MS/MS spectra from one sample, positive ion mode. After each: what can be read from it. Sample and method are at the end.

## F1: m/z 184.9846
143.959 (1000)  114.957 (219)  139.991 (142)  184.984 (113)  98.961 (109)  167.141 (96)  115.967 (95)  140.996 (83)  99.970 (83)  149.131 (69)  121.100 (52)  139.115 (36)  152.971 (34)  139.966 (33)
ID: Likely inorganic or metal-containing ion. (p = 0.80). Observed at 16.8 min.

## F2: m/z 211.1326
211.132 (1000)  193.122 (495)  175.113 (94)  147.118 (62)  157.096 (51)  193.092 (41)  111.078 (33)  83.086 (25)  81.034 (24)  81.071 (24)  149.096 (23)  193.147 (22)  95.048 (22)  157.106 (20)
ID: C12H19O3+; most likely C12H18O3 as [M+H]+. No structure assigned. (p = 0.86). Observed at 16.8 min.
Fragment ions: 81.034 C5H5O+; 81.071 C6H9+; 83.086 C6H11+; 147.118 C11H15+ (CH2O2 + H2O lost); 149.096 C10H13O+ (C2H6O2 lost); 175.113 C12H15O+ (2 H2O lost); 193.122 C12H17O2+ (H2O lost); 211.132 C12H19O3+ precursor
Possible structures for C12H18O3 [M+H]+ (probability): Jasmonic acid, CCC=CCC1C(=O)CCC1CC(=O)O 0.07; 4,7-dioxadispiro[4.0.56.35]tetradecan-14-one, O=C1CCC2(CCCCO2)C12CCCO2 0.04; 4,7-dioxadispiro[4.0.56.35]tetradecan-12-one, O=C1CCC2(CCCO2)C12CCCCO2 0.03; none of these 0.86

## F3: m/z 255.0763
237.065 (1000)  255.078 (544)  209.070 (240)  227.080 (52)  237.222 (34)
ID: Neutral losses: H2O to 237.065, CH2O2 to 209.070. Observed at 16.8 min.

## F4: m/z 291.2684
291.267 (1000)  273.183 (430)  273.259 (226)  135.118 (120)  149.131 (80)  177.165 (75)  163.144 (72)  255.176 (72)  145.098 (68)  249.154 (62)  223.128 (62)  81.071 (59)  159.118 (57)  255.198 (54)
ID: Ion formula C20H35O+; adduct and structure open. Observed at 16.8 min.

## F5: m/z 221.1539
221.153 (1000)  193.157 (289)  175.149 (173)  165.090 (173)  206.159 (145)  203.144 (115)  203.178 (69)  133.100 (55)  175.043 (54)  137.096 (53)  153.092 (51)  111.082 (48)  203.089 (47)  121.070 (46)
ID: Ion formula C14H21O2+; adduct and structure open. This scan alone may not settle the call. Observed at 16.8 min.

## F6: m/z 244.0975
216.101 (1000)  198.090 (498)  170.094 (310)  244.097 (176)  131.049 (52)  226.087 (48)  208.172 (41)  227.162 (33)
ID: [M+H]+ of C14H13NO3; best candidate, uncertain: 2-(2-formylpyrrol-1-yl)-3-phenylpropanoic acid, O=Cc1cccn1C(Cc1ccccc1)C(=O)O. (p = 0.66). Observed at 16.8 min.
Fragment ions: 131.049 C9H7O+; 216.101 C13H14NO2+ (CO lost); 226.087 C14H12NO2+ (H2O lost); 244.097 C14H14NO3+ precursor
Possible structures for C14H13NO3 [M+H]+ (probability): 2-(2-formylpyrrol-1-yl)-3-phenylpropanoic acid, O=Cc1cccn1C(Cc1ccccc1)C(=O)O 0.66; O=C(O)C1=CCC2C(Cc3ccccc3)C(=O)N12 0.04; none of these 0.30

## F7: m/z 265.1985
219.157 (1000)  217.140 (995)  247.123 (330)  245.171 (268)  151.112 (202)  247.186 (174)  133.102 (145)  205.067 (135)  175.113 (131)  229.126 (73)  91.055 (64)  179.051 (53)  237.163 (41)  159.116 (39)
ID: Neutral losses: C2H6O to 219.157. Small ions: 133.102 C10H13+, 91.055 C7H7+. Observed at 16.8 min.

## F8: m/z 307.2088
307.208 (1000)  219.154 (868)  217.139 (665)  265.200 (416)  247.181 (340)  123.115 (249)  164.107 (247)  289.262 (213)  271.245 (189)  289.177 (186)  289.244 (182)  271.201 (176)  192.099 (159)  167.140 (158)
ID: Best ion formula, uncertain: C19H31OS+. Much of the strong signal is not assigned to this ion. Observed at 16.8 min.

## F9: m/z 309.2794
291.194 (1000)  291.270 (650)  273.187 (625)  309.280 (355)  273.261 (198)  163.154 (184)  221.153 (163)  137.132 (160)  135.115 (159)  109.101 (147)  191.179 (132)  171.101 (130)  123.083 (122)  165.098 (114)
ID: C20H37O2+; most likely C20H36O2 as [M+H]+. No structure assigned. Observed at 16.8 min.

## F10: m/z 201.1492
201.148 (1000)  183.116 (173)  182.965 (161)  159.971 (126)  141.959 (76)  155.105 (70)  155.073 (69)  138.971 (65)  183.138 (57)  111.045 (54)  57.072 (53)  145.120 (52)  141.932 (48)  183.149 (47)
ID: Best ion formula, uncertain: C11H21O3+. Observed at 16.9 min.

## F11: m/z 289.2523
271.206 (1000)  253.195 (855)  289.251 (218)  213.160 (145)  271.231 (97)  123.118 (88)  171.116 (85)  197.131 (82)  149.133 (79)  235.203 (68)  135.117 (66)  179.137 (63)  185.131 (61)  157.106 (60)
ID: Best ion formula, uncertain: C20H33O+. This scan alone may not settle the call. Much of the strong signal is not assigned to this ion. Observed at 16.9 min.

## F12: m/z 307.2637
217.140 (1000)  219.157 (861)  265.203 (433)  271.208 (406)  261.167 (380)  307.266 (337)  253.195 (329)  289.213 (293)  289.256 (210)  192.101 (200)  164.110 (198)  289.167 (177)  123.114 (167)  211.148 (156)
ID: Ion formula C20H35O2+; adduct and structure open. This scan alone may not settle the call. Much of the strong signal is not assigned to this ion. Observed at 16.9 min.

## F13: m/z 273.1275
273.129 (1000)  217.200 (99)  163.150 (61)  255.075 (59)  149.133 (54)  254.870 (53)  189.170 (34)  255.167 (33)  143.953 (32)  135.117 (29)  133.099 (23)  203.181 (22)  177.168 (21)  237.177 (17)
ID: Small ions: 149.133 C11H17+, 135.117 C10H15+. Observed at 16.9 min.

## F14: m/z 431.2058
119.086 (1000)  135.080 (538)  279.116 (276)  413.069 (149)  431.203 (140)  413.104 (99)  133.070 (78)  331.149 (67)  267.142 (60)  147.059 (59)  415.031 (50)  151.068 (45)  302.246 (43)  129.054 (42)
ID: Ion formula C24H31O7+; adduct and structure open. This scan alone may not settle the call. (p = 0.94). Observed at 16.9 min.
Fragment ions: 119.086 C9H11+; 431.203 C24H31O7+ precursor

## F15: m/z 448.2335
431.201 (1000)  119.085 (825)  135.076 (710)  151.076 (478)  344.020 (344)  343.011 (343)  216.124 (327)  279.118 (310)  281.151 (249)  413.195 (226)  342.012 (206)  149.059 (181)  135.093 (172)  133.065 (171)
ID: Best ion formula, uncertain: C24H34NO7+. This scan alone may not settle the call. Observed at 16.9 min.

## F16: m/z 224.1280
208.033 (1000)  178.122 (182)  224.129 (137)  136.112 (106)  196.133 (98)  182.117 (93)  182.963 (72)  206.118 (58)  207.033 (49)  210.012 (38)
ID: Ion formula C12H18NO3+; adduct and structure open. Observed at 16.9 min.

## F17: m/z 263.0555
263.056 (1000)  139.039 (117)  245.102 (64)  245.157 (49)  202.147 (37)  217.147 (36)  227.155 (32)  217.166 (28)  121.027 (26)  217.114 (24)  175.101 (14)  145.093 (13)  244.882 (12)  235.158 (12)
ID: Best ion formula, uncertain: C13H11O6+. Observed at 16.9 min.

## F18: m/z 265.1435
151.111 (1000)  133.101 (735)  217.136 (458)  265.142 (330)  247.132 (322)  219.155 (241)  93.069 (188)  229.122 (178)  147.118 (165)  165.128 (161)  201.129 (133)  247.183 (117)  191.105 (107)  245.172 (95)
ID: C15H21O4+; most likely C15H20O4 as [M+H]+. No structure assigned. Observed at 16.9 min.

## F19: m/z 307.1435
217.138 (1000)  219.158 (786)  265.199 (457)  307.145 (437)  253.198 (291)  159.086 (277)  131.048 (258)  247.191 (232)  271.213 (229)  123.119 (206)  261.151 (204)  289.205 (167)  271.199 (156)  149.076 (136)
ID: Best ion formula, uncertain: C19H19N2O2+. This spectrum alone may not be enough to confirm it. Much of the strong signal is not assigned to this ion. Observed at 17.0 min.

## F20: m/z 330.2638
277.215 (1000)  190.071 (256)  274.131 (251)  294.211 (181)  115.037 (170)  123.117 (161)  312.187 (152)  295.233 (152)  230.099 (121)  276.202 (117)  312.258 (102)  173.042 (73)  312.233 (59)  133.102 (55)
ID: Ion formula C18H36NO4+; adduct and structure open. Observed at 17.0 min.

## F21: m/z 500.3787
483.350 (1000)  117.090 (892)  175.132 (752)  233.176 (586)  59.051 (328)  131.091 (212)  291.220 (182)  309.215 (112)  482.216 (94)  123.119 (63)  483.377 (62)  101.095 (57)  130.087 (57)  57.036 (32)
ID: [M+NH4]+ of C24H50O9; a weak lead is PPG (8), CC(O)COC(C)COC(C)COC(C)COC(C)COC(C)COC(C)COC(C)CO or something close to it. Class: Organooxygen compounds. (p = 0.66). Observed at 17.0 min.
Fragment ions: 117.090 C6H13O2+; 233.176 C12H25O4+; 483.350 C24H51O9+ (NH3 lost)
Possible structures for C24H50O9 [M+NH4]+ (probability): PPG (8), CC(O)COC(C)COC(C)COC(C)COC(C)COC(C)COC(C)COC(C)CO 0.19; CC(O)COC(C)COC(C)COC(C)COCC(C)OCC(C)OCC(C)OCC(C)O 0.07; OCCCOCCCOCCCOCCCOCCCOCCCOCCCOCCCO 0.06; none of these 0.68

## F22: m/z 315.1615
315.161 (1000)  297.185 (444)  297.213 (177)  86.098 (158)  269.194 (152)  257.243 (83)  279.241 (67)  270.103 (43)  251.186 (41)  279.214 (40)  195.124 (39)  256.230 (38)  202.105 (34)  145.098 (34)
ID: Best ion formula, uncertain: C19H24ClN2+. This scan alone may not settle the call. Observed at 17.0 min.

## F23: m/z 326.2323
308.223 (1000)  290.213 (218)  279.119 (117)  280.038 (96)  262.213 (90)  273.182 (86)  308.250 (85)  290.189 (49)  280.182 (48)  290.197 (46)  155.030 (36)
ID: C18H32NO4+; most likely C18H31NO4 as [M+H]+. No structure assigned. (p = 0.81). Observed at 17.0 min.
Fragment ions: 290.213 C18H28NO2+ (2 H2O lost); 308.223 C18H30NO3+ (H2O lost)

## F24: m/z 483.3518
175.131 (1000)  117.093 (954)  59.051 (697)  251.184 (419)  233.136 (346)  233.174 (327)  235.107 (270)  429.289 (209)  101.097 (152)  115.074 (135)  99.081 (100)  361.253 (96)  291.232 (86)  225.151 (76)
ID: Best ion formula, uncertain: C31H47O4+. This scan alone may not settle the call. Observed at 17.0 min.

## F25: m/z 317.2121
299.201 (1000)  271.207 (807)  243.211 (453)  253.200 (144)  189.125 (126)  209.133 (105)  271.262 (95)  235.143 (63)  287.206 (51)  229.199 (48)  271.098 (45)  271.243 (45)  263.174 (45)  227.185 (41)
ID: C20H29O3+; most likely C20H28O3 as [M+H]+. No structure assigned. (p = 0.83). Observed at 17.0 min.
Fragment ions: 243.211 C18H27+ (C2H2O3 lost); 271.207 C19H27O+ (CH2O2 lost); 299.201 C20H27O2+ (H2O lost)

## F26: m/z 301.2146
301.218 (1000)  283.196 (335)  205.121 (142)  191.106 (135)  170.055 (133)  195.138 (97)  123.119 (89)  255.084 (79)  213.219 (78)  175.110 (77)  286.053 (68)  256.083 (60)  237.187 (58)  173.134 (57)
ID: Best ion formula, uncertain: C20H29O2+. This scan alone may not settle the call. Observed at 17.0 min.

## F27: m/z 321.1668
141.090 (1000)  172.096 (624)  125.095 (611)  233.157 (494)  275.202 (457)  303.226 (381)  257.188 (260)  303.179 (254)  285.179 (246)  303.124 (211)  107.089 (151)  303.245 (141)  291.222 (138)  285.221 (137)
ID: Best ion formula, uncertain: C13H25N2O7+. This ion alone may not settle the call. Observed at 17.0 min.

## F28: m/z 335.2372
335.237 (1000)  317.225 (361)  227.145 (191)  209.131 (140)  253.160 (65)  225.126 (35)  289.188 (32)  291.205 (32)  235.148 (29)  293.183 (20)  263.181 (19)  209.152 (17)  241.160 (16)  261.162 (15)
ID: Best ion formula, uncertain: C24H31O+. May be an in-source fragment. (p = 0.84). Observed at 17.1 min.
Fragment ions: 227.145 C16H19O+; 235.148 C18H19+; 241.160 C17H21O+ (C7H10 lost); 253.160 C18H21O+ (C6H10 lost); 263.181 C20H23+ (C4H8O lost); 317.225 C24H29+ (H2O lost); 335.237 C24H31O+ precursor

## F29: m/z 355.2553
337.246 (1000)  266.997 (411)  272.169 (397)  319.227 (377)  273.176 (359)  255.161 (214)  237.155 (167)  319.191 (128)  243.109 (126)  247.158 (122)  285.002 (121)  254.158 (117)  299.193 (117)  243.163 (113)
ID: Best ion formula, uncertain: C24H33O2+. What was isolated is the M+2 isotope of that ion. Observed at 17.1 min.

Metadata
Sample origin: Aspergillus sydowii
Acquired on: TripleTOF 5600
Study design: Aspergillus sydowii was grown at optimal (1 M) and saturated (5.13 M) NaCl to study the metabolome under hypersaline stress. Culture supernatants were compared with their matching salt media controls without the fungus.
This injection: treatment: 5.13 M NaCl; method: TripleTOF 5600+ positive, Phenyl-Hexyl nanoLC; strain: EXF-12860; time: 4 days; material: culture supernatant
Project: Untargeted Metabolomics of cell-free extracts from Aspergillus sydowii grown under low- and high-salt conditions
